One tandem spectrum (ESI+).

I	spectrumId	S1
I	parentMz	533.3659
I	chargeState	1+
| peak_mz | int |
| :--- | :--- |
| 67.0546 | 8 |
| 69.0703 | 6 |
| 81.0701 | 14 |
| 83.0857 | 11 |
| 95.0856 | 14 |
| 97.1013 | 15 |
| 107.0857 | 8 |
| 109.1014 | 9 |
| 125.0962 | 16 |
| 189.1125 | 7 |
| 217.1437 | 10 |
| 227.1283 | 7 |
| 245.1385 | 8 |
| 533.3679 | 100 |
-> Low-mass fragments fit 109.1014 C8H13+, 107.0857 C8H11+, 97.1013 C7H13+, 95.0856 C7H11+, 83.0857 C6H11+, 81.0701 C6H9+, 69.0703 C5H9+, 67.0546 C5H7+. Tentative formulas, best first: C32H53O4S+ (score 0.31, explains 95%). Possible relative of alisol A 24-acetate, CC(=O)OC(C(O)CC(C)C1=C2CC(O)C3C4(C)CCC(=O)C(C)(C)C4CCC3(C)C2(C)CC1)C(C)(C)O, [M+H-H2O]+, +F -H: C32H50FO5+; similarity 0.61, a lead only. RT 310 s.

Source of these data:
Organism: Homo sapiens
Mass spectrometer: Q Exactive
Preparation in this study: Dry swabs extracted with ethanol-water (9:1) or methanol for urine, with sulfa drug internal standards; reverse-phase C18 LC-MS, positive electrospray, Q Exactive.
This injection: method: C18 positive ESI, Q Exactive; extract: ethanol-water (9:1); clinical group: healthy; material: nasal cavity
Data set: Amerindians UrbanizationGradient
Keywords: feces, urine, skin, urban
Accession: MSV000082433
